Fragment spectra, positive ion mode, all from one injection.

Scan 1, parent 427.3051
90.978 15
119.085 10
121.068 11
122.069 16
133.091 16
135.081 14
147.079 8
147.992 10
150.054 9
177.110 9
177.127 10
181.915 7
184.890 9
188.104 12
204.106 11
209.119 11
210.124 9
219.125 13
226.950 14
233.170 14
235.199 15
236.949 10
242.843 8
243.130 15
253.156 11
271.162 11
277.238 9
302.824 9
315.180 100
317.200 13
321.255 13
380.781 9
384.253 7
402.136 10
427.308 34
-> Tentative composition C24H43O6+. This ion alone may not settle the call. Some main peaks are unassigned, so the spectrum may be mixed. Observed at 703 s.

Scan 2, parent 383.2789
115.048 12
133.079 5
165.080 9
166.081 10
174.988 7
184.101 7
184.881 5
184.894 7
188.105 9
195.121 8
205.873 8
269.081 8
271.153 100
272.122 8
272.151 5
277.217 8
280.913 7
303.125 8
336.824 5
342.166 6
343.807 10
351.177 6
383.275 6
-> Tentatively Triton X-45(n=4), CC(C)(C)CC(C)(C)c1ccc(OCCOCCOCCOCCO)cc1 (C22H38O5, [M+H]+). This scan alone may not settle the call. Observed at 706 s.
Structure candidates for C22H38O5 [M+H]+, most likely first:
Triton X-45(n=4), CC(C)(C)CC(C)(C)c1ccc(OCCOCCOCCOCCO)cc1, p=0.61
none of these, p=0.39
Peak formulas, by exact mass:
195.121 = C8H19O5+
271.153 = C14H23O5+
277.217 = C18H29O2+
383.275 = precursor

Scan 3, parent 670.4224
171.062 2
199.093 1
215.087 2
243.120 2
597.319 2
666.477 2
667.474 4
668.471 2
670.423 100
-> Composition C28H64NO16+; not identified further. This ion alone may not settle the call. Observed at 708 s.

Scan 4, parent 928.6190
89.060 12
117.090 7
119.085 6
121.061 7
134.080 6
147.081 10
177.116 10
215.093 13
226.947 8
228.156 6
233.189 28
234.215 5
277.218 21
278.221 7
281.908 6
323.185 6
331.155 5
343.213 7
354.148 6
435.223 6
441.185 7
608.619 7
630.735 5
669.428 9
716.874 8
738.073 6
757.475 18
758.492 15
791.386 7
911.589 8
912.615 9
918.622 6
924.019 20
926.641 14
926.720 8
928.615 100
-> Losses from the precursor: NH3 to 911.589. Low-mass fragments fit 134.080 C5H12NO3+, 89.060 C4H9O2+. Commonly read as 89.060 (polyethylene glycol unit), though other structures fit. Observed at 708 s.

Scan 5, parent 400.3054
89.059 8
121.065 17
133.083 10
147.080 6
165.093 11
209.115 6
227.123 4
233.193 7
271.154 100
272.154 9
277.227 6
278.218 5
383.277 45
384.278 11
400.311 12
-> Composition C22H42NO5+; not identified further. This scan alone may not settle the call. Observed at 709 s.
Peak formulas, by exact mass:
121.065 = C8H9O+
147.080 = C10H11O+
209.115 = C12H17O3+
271.154 = C14H23O5+
383.277 = C22H39O5+ loss of NH3

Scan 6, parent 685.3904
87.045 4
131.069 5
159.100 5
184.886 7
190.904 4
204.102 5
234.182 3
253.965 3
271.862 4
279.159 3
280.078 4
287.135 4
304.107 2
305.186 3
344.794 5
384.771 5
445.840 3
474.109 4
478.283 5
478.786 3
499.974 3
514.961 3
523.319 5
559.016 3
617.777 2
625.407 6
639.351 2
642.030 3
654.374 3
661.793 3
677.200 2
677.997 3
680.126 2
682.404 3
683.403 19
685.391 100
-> Tentative composition C37H58NaO10+. This scan alone may not settle the call. Observed at 713 s.

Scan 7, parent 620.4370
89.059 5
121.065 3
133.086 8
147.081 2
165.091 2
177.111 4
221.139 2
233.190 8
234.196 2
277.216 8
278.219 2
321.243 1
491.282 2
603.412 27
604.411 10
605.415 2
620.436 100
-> Tentatively Igepal CA, CC(C)(C)CC(C)(C)c1ccc(OCCOCCOCCOCCOCCOCCOCCOCCOCCO)cc1 (C32H58O10, [M+NH4]+). Likely class: Benzene and substituted derivatives. Observed at 717 s.
Structure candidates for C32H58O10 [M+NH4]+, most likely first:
Igepal CA, CC(C)(C)CC(C)(C)c1ccc(OCCOCCOCCOCCOCCOCCOCCOCCOCCO)cc1, p=0.60
CCCCCCCCc1ccc(OCCOCCOCCOCCOCCOCCOCCOCCOCCO)cc1, p=0.13
none of these, p=0.27
Peak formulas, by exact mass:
89.059 = C4H9O2+
121.065 = C8H9O+
133.086 = C6H13O3+
147.081 = C10H11O+
165.091 = C10H13O2+
221.139 = C10H21O5+
277.216 = C18H29O2+
321.243 = C20H33O3+
491.282 = C24H43O10+
603.412 = C32H59O10+ loss of NH3
620.436 = precursor

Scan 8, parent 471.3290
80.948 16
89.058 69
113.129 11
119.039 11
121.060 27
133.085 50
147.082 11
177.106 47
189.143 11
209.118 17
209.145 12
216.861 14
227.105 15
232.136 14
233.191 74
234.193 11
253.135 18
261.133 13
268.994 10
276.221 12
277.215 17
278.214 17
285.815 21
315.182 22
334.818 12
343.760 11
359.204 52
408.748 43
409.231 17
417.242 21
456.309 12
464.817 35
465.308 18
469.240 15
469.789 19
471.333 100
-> Tentative composition C26H47O7+. This scan alone may not settle the call. Observed at 717 s.

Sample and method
Source: Citrus sinensis
Instrument: maXis 4G
Study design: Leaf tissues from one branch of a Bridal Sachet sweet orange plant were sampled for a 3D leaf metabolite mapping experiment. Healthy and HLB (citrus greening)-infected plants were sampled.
Sample metadata: material: leaf; extract: ethanol (100%)
Title: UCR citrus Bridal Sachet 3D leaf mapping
